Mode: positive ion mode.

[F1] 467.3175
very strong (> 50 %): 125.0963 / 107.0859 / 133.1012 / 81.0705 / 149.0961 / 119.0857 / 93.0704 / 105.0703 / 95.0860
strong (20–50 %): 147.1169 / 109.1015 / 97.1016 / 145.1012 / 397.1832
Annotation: Candidate ion formulas, none certain: C30H43O4+ 0.58. Top candidate: [M+H]+ of C30H42O4. Assuming C30H43O4+: fragments: 149.0961 C10H13O+, 147.1169 C11H15+, 145.1012 C11H13+, 119.0857 C9H11+, 109.1015 C8H13+, 107.0859 C8H11+, 105.0703 C8H9+, 97.1016 C7H13+, 95.0860 C7H11+, 93.0704 C7H9+, 81.0705 C6H9+. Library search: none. Retention 257 s.

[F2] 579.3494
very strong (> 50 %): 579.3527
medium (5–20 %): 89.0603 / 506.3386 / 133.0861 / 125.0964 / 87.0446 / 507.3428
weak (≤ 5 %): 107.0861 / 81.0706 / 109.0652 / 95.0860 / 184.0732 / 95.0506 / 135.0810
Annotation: Tentative composition C30H52NaO9+. Another ion of the same compound would help confirm this. Retention 257 s.

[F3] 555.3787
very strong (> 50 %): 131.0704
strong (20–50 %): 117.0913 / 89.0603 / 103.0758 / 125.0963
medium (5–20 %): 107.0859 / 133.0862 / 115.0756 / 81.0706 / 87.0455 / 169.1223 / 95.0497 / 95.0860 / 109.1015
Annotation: Small ions: 131.0704 C6H11O3+, 117.0913 C6H13O2+, 115.0756 C6H11O2+, 109.1015 C8H13+, 107.0859 C8H11+, 103.0758 C5H11O2+, 95.0860 C7H11+, 95.0497 C6H7O+, 89.0603 C4H9O2+, 81.0706 C6H9+. No formula scored well. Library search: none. Retention 258 s.

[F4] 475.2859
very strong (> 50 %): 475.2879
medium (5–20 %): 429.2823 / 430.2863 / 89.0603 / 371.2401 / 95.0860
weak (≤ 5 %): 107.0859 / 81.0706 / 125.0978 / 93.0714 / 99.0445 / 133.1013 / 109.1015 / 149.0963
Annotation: Mass differences fit CH2O2 to 429.2823. Small ions: 149.0963 C10H13O+, 109.1015 C8H13+, 107.0859 C8H11+, 99.0445 C5H7O2+, 95.0860 C7H11+, 89.0603 C4H9O2+, 81.0706 C6H9+. No formula scored well. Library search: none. Retention 259 s.

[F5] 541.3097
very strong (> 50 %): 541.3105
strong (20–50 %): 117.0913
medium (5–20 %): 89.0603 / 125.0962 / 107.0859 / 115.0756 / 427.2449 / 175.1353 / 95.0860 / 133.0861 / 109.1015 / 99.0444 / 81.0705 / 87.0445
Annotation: Small ions: 117.0913 C6H13O2+, 115.0756 C6H11O2+, 109.1015 C8H13+, 107.0859 C8H11+, 99.0444 C5H7O2+, 95.0860 C7H11+, 89.0603 C4H9O2+, 87.0445 C4H7O2+, 81.0705 C6H9+. No formula scored well. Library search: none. Retention 262 s.

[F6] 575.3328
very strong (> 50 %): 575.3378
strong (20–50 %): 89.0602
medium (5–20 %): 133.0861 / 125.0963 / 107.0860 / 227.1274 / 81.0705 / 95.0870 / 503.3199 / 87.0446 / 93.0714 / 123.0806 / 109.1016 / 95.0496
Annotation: Small ions: 109.1016 C8H13+, 107.0860 C8H11+, 95.0496 C6H7O+, 89.0602 C4H9O2+, 87.0446 C4H7O2+, 81.0705 C6H9+. No formula scored well. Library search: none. Retention 263 s.

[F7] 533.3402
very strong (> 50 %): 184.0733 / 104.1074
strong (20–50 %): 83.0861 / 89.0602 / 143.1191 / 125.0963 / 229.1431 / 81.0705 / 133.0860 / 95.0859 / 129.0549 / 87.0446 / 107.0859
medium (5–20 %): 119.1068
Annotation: Small ions: 129.0549 C6H9O3+, 119.1068 C6H15O2+, 107.0859 C8H11+, 104.1074 C5H14NO+, 95.0859 C7H11+, 89.0602 C4H9O2+, 87.0446 C4H7O2+, 83.0861 C6H11+, 81.0705 C6H9+. No formula scored well. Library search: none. Retention 265 s.

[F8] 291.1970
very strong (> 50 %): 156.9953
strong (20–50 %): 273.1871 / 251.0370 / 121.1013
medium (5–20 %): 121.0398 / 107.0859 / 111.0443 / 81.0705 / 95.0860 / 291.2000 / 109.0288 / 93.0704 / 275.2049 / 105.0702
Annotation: Tentative composition C18H27O3+. A better scan would help confirm this. Retention 265 s.

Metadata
Species: Homo sapiens
MS platform: Q Exactive
Study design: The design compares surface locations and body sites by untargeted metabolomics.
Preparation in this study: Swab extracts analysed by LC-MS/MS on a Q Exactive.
Material: skin swab
Area: right
Dataset: MS Human habitat Group 3
Tags: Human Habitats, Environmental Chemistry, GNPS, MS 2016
